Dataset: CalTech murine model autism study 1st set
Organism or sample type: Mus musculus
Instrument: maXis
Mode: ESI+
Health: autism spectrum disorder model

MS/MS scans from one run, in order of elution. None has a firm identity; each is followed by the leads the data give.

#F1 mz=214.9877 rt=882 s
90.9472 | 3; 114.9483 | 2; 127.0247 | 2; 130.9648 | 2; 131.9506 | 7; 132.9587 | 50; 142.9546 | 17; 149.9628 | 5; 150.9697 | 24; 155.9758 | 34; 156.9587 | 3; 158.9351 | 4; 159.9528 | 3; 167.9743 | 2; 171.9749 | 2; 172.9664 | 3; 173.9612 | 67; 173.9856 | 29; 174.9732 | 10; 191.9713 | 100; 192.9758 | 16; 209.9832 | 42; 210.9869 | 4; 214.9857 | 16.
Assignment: Likely inorganic or metal-containing ion. (p = 0.80)

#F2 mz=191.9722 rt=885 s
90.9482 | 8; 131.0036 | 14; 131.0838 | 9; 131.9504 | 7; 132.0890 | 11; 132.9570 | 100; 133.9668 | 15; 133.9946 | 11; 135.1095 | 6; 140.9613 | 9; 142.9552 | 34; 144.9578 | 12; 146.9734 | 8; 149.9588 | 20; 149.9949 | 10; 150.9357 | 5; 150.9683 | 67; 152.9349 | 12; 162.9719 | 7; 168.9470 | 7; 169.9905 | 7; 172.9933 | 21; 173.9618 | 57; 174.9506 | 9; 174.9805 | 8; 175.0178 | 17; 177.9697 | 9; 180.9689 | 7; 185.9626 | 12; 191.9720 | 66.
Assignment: Ion formula probably C5H4Cl2N3O+. This scan alone may not settle the call. Much of the strong signal is not assigned to this ion.

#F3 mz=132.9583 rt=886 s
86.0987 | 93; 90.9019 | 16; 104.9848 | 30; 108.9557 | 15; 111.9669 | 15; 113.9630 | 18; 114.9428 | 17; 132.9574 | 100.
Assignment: Probably not a sample metabolite as such: iron adduct ion, FeC2H5O3+. This scan alone may not settle the call. (p = 0.95)

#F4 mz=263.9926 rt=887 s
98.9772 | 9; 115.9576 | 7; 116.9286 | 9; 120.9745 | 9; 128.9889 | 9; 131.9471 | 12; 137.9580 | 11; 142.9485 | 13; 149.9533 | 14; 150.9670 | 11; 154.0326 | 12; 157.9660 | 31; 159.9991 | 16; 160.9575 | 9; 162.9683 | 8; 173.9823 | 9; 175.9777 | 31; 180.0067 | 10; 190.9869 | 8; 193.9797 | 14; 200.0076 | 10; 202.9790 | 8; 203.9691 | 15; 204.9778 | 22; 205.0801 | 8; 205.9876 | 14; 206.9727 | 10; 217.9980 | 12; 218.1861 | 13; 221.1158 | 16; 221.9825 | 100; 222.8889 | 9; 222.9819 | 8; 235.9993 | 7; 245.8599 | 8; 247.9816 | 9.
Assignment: Neutral losses: C2H2O to 221.9825. Tentative formulas, best first: C6H8N3O5P2+ (score 0.10, explains 65%).

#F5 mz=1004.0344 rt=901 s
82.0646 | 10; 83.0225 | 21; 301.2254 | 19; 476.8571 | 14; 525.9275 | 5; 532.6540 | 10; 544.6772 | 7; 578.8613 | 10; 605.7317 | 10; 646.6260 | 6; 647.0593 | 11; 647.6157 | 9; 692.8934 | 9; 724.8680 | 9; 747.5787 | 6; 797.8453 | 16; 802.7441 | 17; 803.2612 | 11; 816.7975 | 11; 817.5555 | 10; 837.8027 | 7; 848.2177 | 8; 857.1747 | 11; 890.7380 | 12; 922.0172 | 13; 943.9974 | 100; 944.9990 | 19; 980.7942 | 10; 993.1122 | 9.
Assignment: Unknown.

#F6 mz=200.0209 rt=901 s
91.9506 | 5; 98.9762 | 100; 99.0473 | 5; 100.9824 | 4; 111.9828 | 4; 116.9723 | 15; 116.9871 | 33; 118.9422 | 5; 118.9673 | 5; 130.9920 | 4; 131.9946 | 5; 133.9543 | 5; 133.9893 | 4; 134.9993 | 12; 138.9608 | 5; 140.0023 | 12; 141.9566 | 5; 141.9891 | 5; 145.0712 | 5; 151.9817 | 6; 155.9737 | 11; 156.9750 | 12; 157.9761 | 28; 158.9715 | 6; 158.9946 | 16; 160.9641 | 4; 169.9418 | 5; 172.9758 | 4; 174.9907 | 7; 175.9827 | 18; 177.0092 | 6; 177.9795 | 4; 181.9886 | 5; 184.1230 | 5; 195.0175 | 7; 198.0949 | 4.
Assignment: Likely inorganic or metal-containing ion. (p = 0.80)
